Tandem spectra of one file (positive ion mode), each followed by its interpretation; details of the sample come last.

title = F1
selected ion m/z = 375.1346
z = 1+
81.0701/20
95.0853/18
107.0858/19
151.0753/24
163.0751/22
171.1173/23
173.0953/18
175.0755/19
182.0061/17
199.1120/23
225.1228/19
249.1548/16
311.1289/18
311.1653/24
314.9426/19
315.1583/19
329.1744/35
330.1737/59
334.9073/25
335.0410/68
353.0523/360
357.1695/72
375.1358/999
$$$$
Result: By mass alone: 171.1173 C13H15+, 107.0858 C8H11+, 95.0853 C7H11+, 81.0701 C6H9+. Retention 6.6 min.

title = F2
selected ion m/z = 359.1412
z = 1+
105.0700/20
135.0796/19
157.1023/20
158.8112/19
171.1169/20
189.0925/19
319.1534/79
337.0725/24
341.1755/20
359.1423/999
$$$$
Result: By mass alone: 171.1169 C13H15+, 105.0700 C8H9+. Retention 6.7 min.

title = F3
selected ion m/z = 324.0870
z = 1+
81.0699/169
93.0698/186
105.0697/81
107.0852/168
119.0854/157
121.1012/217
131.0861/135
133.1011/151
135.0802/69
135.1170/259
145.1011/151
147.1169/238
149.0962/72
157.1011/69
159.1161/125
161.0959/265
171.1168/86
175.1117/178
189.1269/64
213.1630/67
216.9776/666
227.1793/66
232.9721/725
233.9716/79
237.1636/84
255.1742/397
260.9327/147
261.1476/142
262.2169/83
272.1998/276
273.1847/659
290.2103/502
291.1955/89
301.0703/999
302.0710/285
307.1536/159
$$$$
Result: By mass alone: 121.1012 C9H13+, 119.0854 C9H11+, 107.0852 C8H11+, 105.0697 C8H9+, 93.0698 C7H9+, 81.0699 C6H9+. Retention 7.0 min.

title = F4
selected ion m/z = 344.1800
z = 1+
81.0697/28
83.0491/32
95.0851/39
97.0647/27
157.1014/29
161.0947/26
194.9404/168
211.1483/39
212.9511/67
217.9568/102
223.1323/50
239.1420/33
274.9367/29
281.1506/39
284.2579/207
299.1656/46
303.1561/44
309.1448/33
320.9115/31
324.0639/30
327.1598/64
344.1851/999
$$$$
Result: By mass alone: 157.1014 C12H13+, 95.0851 C7H11+, 83.0491 C5H7O+, 81.0697 C6H9+. Retention 7.1 min.

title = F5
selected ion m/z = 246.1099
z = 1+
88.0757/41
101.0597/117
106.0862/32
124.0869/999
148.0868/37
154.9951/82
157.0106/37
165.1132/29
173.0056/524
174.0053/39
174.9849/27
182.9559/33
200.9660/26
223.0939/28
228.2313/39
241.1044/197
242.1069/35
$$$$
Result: Composition C12H17NNaO3+; not identified further. Another ion of the same compound would help confirm this. Retention 7.2 min.

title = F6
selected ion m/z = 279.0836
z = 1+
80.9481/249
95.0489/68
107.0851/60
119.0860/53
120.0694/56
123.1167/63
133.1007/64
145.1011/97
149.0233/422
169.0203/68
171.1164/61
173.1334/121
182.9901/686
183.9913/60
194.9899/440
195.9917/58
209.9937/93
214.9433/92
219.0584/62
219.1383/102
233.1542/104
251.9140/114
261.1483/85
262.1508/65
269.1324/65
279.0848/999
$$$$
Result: Tentative composition C12H16NaO6+. (p = 0.72). Retention 7.2 min.
Peaks:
95.0489 = C6H7O+ (C6H9NaO5 lost)
107.0851 = C8H11+ (C4H5NaO6 lost)
119.0860 = C9H11+ (C3H5NaO6 lost)
123.1167 = C9H15+ (C3HNaO6 lost)
133.1007 = C10H13+ (C2H3NaO6 lost)
149.0233 = C8H5O3+ (C4H11NaO3 lost)
182.9901 = C5H4NaO6+ (C7H12 lost)
194.9899 = C6H4NaO6+ (C6H12 lost)
279.0848 = C12H16NaO6+ precursor

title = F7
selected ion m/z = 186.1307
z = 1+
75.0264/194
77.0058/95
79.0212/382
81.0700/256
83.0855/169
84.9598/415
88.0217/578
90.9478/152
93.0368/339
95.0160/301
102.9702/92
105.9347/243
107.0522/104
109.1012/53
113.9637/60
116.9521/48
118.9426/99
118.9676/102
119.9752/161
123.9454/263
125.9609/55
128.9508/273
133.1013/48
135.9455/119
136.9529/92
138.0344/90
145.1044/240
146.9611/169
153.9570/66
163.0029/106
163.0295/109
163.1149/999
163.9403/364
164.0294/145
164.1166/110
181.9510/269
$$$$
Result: Tentative composition C10H20NS+. Some main peaks are unassigned, so the spectrum may be mixed. Retention 7.2 min.

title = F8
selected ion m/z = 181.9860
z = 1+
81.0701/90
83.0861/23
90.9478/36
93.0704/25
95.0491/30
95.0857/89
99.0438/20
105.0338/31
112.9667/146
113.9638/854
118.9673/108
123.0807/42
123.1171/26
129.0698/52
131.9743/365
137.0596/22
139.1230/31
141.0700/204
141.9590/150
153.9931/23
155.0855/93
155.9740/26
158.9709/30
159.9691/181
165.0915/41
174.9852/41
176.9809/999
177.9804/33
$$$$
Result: Reads as inorganic or metal-containing ion. (p = 0.80). Retention 7.3 min.

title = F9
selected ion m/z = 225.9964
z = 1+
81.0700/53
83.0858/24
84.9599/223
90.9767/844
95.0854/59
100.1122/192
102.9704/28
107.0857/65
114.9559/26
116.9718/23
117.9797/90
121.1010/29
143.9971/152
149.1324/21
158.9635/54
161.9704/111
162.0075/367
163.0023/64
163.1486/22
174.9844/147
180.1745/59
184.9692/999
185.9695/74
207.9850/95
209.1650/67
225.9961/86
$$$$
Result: Reads as inorganic or metal-containing ion. (p = 0.80). Retention 7.6 min.

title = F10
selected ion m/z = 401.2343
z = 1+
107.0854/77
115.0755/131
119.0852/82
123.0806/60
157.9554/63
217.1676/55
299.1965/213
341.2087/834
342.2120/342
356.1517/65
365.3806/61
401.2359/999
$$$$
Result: By mass alone: 123.0806 C8H11O+, 119.0852 C9H11+, 115.0755 C6H11O2+, 107.0854 C8H11+. Candidate ion formulas, none certain: C22H30FN4O2+, score 0.12. Retention 7.6 min.

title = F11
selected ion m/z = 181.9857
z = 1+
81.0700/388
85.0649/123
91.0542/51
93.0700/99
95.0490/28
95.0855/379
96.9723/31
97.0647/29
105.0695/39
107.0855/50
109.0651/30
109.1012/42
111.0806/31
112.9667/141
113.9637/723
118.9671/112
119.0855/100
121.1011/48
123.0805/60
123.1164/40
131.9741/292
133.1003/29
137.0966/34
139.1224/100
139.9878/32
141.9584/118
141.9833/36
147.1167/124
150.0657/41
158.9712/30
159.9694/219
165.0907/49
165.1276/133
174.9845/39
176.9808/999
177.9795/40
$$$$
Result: Reads as inorganic or metal-containing ion. (p = 0.80). Retention 7.7 min.

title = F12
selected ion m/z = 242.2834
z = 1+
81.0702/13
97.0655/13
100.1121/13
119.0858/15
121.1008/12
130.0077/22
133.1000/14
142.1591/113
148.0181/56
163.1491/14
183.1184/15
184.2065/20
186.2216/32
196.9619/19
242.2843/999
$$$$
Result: Composition C16H36N+; not identified further. Retention 7.8 min.

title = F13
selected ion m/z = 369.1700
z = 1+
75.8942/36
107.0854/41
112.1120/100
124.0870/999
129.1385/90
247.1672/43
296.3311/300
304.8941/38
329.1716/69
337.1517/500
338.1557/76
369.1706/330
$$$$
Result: By mass alone: 129.1385 C7H17N2+, 124.0870 C6H10N3+, 112.1120 C7H14N+. Retention 7.8 min.

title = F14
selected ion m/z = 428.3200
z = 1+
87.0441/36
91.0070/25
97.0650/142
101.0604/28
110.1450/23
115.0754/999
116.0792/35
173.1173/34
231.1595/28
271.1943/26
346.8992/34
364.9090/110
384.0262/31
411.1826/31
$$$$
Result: Likely formula C20H42O8 ([M+NH4]+, ion C20H46NO8+). (p = 0.76). Retention 7.9 min.
Peaks:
97.0650 = C6H9O+
115.0754 = C6H11O2+

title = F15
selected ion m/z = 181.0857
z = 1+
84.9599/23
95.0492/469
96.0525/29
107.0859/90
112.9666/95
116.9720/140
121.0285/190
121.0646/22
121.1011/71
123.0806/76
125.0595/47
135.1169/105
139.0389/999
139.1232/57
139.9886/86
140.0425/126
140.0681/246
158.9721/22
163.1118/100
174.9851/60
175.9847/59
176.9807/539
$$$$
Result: Tentative composition C10H13O3+. This spectrum alone may not be enough to confirm it. (p = 0.64). Retention 7.9 min.
Possible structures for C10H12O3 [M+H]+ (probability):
Propylparaben, CCCOC(=O)c1ccc(O)cc1 (0.20)
Isopropylparaben, CC(C)OC(=O)c1ccc(O)cc1 (0.14)
4-Propoxybenzoic acid, CCCOc1ccc(C(=O)O)cc1 (0.03)
something else (0.63)
Peaks:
95.0492 = C6H7O+ (C4H6O2 lost)
107.0859 = C8H11+ (C2H2O3 lost)
121.0285 = C7H5O2+ (C3H8O lost)
123.0806 = C8H11O+ (C2H2O2 lost)
125.0595 = C7H9O2+ (C3H4O lost)
139.0389 = C7H7O3+ (C3H6 lost)

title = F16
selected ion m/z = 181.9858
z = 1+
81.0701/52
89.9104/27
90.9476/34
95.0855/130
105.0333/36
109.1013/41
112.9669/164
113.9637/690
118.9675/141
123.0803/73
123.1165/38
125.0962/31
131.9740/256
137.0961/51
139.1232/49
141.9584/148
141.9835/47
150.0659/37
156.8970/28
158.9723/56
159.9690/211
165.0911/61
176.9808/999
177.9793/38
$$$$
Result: Reads as inorganic or metal-containing ion. (p = 0.80). Retention 8.3 min.

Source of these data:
Source given for the study: environmental samples
Instrument: Q Exactive
Preparation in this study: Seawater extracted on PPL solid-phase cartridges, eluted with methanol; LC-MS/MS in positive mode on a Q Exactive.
Method: positive mode
Material: seawater dissolved organic matter
Extract: PPL solid-phase extraction
Title: Marine DOM Hawaii K-Bay Survey
